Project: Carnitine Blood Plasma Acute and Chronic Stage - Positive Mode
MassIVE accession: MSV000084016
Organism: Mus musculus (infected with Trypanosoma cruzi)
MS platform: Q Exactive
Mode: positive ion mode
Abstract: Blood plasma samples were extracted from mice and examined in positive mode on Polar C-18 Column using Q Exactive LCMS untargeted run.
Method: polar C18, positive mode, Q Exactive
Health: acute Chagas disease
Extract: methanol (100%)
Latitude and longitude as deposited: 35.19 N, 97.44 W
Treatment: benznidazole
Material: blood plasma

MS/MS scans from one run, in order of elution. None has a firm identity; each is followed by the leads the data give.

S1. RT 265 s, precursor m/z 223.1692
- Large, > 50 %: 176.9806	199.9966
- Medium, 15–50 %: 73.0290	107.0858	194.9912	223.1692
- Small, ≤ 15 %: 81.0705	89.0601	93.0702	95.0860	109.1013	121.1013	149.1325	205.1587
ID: Ion formula C14H23O2+; adduct and structure open. Much of the strong signal is not assigned to this ion.

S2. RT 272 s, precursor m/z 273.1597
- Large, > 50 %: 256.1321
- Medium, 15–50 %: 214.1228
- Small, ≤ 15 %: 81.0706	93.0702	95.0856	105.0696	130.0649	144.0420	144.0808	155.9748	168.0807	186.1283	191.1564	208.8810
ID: By mass alone: 144.0808 C10H10N+, 130.0649 C9H8N+, 105.0696 C8H9+, 95.0856 C7H11+, 93.0702 C7H9+. No confident formula. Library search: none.

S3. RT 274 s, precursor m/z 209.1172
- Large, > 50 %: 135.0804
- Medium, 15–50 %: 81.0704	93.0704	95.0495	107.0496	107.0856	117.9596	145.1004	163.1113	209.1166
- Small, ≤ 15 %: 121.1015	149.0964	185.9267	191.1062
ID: Ion formula C12H17O3+; adduct and structure open. This scan alone may not settle the call.
Peak assignments: 209.1166: C12H17O3+ precursor; 163.1113: C11H15O+ (CH2O2 lost); 149.0964: C10H13O+ (C2H4O2 lost); 135.0804: C9H11O+ (C3H6O2 lost); 121.1015: C9H13+ (C3H4O3 lost); 107.0856: C8H11+ (C4H6O3 lost); 107.0496: C7H7O+ (C5H10O2 lost); 95.0495: C6H7O+ (C6H10O2 lost); 93.0704: C7H9+ (C5H8O3 lost); 81.0704: C6H9+ (C6H8O3 lost)

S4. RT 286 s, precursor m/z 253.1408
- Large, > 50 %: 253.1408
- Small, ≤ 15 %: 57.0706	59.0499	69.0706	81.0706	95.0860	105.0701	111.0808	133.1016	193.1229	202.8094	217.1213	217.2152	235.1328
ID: Tentative composition C12H22NaO4+. The call may need more than this one scan.
Peak assignments: 253.1408: C12H22NaO4+ precursor; 193.1229: C12H17O2+ (H5NaO2 lost); 133.1016: C10H13+ (C2H9NaO4 lost); 111.0808: C7H11O+ (C5H11NaO3 lost); 105.0701: C8H9+ (C4H13NaO4 lost); 95.0860: C7H11+ (C5H11NaO4 lost); 81.0706: C6H9+ (C6H13NaO4 lost); 69.0706: C5H9+ (C7H13NaO4 lost); 59.0499: C3H7O+ (C9H15NaO3 lost); 57.0706: C4H9+ (C8H13NaO4 lost)

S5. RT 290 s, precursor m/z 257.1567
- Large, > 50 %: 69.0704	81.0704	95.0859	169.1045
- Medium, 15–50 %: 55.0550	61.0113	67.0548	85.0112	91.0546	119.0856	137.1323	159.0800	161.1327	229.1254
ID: Tentative composition C14H25O2S+.
Peak assignments: 229.1254: C12H21O2S+ (C2H4 lost); 169.1045: C10H17S+ (C4H8O2 lost); 161.1327: C12H17+ (C2H8O2S lost); 137.1323: C10H17+ (C4H8O2S lost); 119.0856: C9H11+ (C5H14O2S lost); 95.0859: C7H11+ (C7H14O2S lost); 91.0546: C7H7+ (C7H18O2S lost); 85.0112: C4H5S+ (C10H20O2 lost); 81.0704: C6H9+ (C8H16O2S lost); 69.0704: C5H9+ (C9H16O2S lost); 67.0548: C5H7+ (C9H18O2S lost); 61.0113: C2H5S+ (C12H20O2 lost); 55.0550: C4H7+

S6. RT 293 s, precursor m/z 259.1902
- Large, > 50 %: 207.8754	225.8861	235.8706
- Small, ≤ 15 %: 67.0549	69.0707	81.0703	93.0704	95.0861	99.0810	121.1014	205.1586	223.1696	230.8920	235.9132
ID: Tentative composition C14H27O4+. This ion alone may not settle the call. Much of the strong signal is not assigned to this ion.

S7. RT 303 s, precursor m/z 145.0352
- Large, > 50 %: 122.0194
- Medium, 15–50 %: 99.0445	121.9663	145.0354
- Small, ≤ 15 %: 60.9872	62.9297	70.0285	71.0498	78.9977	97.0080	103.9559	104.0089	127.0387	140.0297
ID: No confident formula. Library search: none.

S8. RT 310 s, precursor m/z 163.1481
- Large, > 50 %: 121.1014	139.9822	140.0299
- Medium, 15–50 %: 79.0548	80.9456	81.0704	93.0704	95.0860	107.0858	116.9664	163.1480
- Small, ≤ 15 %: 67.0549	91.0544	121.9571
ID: Ion formula C12H19+; adduct and structure open. Possibly formed in the source.

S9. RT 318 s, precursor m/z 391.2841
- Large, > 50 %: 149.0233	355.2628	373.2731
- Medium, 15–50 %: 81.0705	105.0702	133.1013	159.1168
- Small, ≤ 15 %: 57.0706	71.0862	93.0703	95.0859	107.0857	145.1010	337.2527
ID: [M+H]+ of C24H38O4; probably 12-Ketolithocholic acid, CC(CCC(=O)O)C1CCC2C3CCC4CC(O)CCC4(C)C3CC(=O)C12C or a near isomer. Likely class: Steroids and steroid derivatives.
Peak assignments: 355.2628: C24H35O2+ (2 H2O lost); 337.2527: C24H33O+ (3 H2O lost); 159.1168: C12H15+; 149.0233: C8H5O3+; 145.1010: C11H13+; 133.1013: C10H13+; 107.0857: C8H11+; 105.0702: C8H9+; 95.0859: C7H11+; 93.0703: C7H9+; 81.0705: C6H9+; 71.0862: C5H11+; 57.0706: C4H9+
Structure candidates for C24H38O4 [M+H]+, most likely first: 12-Ketolithocholic acid, CC(CCC(=O)O)C1CCC2C3CCC4CC(O)CCC4(C)C3CC(=O)C12C (28%); 3beta-Hydroxy-11-oxo-5beta-cholan-24-oic Acid, CC(CCC(=O)O)C1CCC2C3CCC4CC(O)CCC4(C)C3C(=O)CC12C (12%); 3alpha,7beta-Dihydroxy-5beta-chol-22-en-24-oic Acid, CC(C=CC(=O)O)C1CCC2C3C(O)CC4CC(O)CCC4(C)C3CCC12C (6%); 7beta-Hydroxy-12-oxo-5beta-cholan-24-oic Acid, CC(CCC(=O)O)C1CCC2C3C(O)CC4CCCCC4(C)C3CC(=O)C12C (5%); something else (49%)

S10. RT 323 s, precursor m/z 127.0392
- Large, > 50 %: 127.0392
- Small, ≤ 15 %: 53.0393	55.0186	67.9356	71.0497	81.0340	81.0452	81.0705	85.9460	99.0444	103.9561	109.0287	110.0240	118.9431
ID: Ion formula C6H7O3+; adduct and structure open. Likely class: Pyrans.
Peak assignments: 127.0392: C6H7O3+ precursor; 109.0287: C6H5O2+ (H2O lost); 99.0444: C5H7O2+ (CO lost); 81.0340: C5H5O+ (CH2O2 lost); 71.0497: C4H7O+ (C2O2 lost); 55.0186: C3H3O+ (C3H4O2 lost); 53.0393: C4H5+ (C2H2O3 lost)

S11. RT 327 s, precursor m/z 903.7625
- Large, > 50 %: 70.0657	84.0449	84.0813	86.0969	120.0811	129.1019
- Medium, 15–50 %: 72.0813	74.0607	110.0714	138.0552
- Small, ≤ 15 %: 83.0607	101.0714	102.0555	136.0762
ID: By mass alone: 138.0552 C7H8NO2+, 136.0762 C8H10NO+, 120.0811 C8H10N+, 110.0714 C5H8N3+, 102.0555 C4H8NO2+, 101.0714 C4H9N2O+, 86.0969 C5H12N+, 84.0813 C5H10N+, 84.0449 C4H6NO+, 83.0607 C4H7N2+, 74.0607 C3H8NO+, 72.0813 C4H10N+, 70.0657 C4H8N+. Often a marker: 120.0811 (phenylalanine immonium), 110.0714 (histidine immonium), 84.0813 (lysine or pipecolate immonium); isomers are possible. No confident formula. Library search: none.

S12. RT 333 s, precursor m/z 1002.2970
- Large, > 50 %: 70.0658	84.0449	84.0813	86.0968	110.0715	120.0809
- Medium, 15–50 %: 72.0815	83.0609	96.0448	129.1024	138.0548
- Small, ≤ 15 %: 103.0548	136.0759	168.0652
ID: By mass alone: 120.0809 C8H10N+, 110.0715 C5H8N3+, 103.0548 C8H7+, 96.0448 C5H6NO+, 86.0968 C5H12N+, 84.0813 C5H10N+, 84.0449 C4H6NO+, 83.0609 C4H7N2+, 72.0815 C4H10N+, 70.0658 C4H8N+. Often a marker: 120.0809 (phenylalanine immonium), 110.0715 (histidine immonium), 84.0813 (lysine or pipecolate immonium); isomers are possible. No confident formula. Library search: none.

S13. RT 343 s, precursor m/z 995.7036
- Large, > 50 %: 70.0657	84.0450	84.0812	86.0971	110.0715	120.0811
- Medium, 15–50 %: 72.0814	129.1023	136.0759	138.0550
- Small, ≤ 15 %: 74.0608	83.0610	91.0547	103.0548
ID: By mass alone: 136.0759 C8H10NO+, 120.0811 C8H10N+, 110.0715 C5H8N3+, 103.0548 C8H7+, 91.0547 C7H7+, 86.0971 C5H12N+, 84.0812 C5H10N+, 84.0450 C4H6NO+, 83.0610 C4H7N2+, 74.0608 C3H8NO+, 72.0814 C4H10N+, 70.0657 C4H8N+. Often a marker: 136.0759 (tyrosine immonium), 120.0811 (phenylalanine immonium), 110.0715 (histidine immonium); isomers are possible. No confident formula. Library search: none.

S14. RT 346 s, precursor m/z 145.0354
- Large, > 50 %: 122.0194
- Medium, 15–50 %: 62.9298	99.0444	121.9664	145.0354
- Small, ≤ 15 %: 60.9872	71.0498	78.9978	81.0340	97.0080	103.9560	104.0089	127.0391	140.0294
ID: By mass alone: 99.0444 C5H7O2+. No confident formula. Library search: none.

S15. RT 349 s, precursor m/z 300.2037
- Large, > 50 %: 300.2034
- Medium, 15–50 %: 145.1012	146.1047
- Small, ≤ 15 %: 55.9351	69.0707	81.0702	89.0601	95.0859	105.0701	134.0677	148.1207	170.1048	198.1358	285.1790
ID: Tentative composition C13H26N5O3+. The call may need more than this one scan.
Peak assignments: 300.2034: C13H26N5O3+ precursor; 198.1358: C8H16N5O+ (C5H10O2 lost); 170.1048: C6H12N5O+ (C7H14O2 lost); 105.0701: C8H9+ (C5H17N5O3 lost); 95.0859: C7H11+; 81.0702: C6H9+; 69.0707: C5H9+
